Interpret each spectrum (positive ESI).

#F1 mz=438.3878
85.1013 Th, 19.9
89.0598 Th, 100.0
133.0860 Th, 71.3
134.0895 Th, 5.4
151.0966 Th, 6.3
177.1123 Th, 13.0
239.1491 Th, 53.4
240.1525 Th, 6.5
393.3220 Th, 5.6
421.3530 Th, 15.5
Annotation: No confident match or formula. RT = 333 s

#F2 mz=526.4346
85.1013 Th, 16.0 C6H13+
87.0442 Th, 4.8 C4H7O2+
89.0598 Th, 100.0
90.0631 Th, 4.1
133.0860 Th, 67.7
134.0895 Th, 4.6
177.1123 Th, 18.6
327.2014 Th, 20.0 C14H31O8+
328.2058 Th, 5.2
509.4030 Th, 8.1 C27H57O8+
Annotation: Ion C27H60NO8+, likely [M+NH4]+ of C27H56O8; structure open. A better scan would help confirm this. RT = 333 s.
Ranked candidates for C27H56O8 [M+NH4]+: CCCCCCCCCCCCCOCCOCCOCCOCCOCCOCCOCCO: 0.15 | CCCCCCCCCCCC(C)OCCOCCOCCOCCOCCOCCOCCO (in silico): 0.08 | not listed: 0.77

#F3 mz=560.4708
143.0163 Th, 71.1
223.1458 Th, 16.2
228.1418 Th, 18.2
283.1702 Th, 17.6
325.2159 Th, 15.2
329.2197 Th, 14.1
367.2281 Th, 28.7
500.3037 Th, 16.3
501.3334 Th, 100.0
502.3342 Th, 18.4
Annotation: Tentative composition C32H66NO4S+. A better scan would help confirm this. RT = 334 s

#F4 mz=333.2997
85.1013 Th, 22.3 C6H13+
89.0598 Th, 100.0
91.0543 Th, 26.8 C7H7+
107.0706 Th, 7.5 C4H11O3+
129.9892 Th, 11.9
133.0859 Th, 15.3
151.0966 Th, 49.3 C6H15O4+
184.8919 Th, 5.3
240.2682 Th, 12.7
241.2761 Th, 5.6
Annotation: Tentatively 2-[2-(2-tridecoxyethoxy)ethoxy]ethanol, CCCCCCCCCCCCCOCCOCCOCCO or a related isomer (C19H40O4, [M+H]+). Likely class: Organooxygen compounds. RT = 334 s.
Ranked candidates for C19H40O4 [M+H]+: 2-[2-(2-tridecoxyethoxy)ethoxy]ethanol, CCCCCCCCCCCCCOCCOCCOCCO: 0.62 | 2-[2-[2-(11-methyldodecoxy)ethoxy]ethoxy]ethanol, CC(C)CCCCCCCCCCOCCOCCOCCO: 0.04 | not listed: 0.34

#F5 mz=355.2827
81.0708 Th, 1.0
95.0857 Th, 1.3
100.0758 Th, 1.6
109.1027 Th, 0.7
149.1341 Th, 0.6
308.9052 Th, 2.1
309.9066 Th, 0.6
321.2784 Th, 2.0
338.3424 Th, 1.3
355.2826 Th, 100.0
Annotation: The ion is C21H39O4+. A better scan would help confirm this. RT = 334 s

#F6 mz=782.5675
86.0966 Th, 19.7 C5H12N+
89.0607 Th, 4.5
102.0676 Th, 4.9
117.0910 Th, 6.8 C6H13O2+
124.0809 Th, 4.0
125.0001 Th, 4.6
146.9819 Th, 20.0 C2H5NaO4P+
184.0735 Th, 100.0
599.4993 Th, 5.8
782.5687 Th, 6.9 precursor
Annotation: Tentative composition C42H82NNaO8P+. Likely class: Glycerophospholipids. RT = 336 s

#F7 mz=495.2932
121.0650 Th, 4.9 C8H9O+
139.0755 Th, 17.3 C8H11O2+
167.0704 Th, 19.7 C9H11O3+
185.0810 Th, 57.4 C9H13O4+
186.0845 Th, 6.0
250.1436 Th, 4.6
323.1460 Th, 5.3 C15H24NaO6+
435.2722 Th, 15.2 C23H40NaO6+
436.2752 Th, 5.2
495.2930 Th, 100.0 precursor
Annotation: Ion C25H44NaO8+, likely [M+Na]+ of C25H44O8; structure open. RT = 336 s

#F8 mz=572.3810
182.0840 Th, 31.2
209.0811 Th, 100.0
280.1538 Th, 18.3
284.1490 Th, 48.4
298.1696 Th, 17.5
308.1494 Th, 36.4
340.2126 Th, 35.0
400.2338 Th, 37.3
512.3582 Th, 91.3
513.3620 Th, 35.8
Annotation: Precursor loses C2H4O2 to 512.3582. RT = 336 s

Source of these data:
Sample origin: Zea mays
MS platform: Q-Exactive
Preparation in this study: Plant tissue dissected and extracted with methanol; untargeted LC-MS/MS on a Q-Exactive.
Treatment: untreated control
Extract: methanol
Material: corn plant tissue
Data set: Corn-Bacillus Interaction V
Accession: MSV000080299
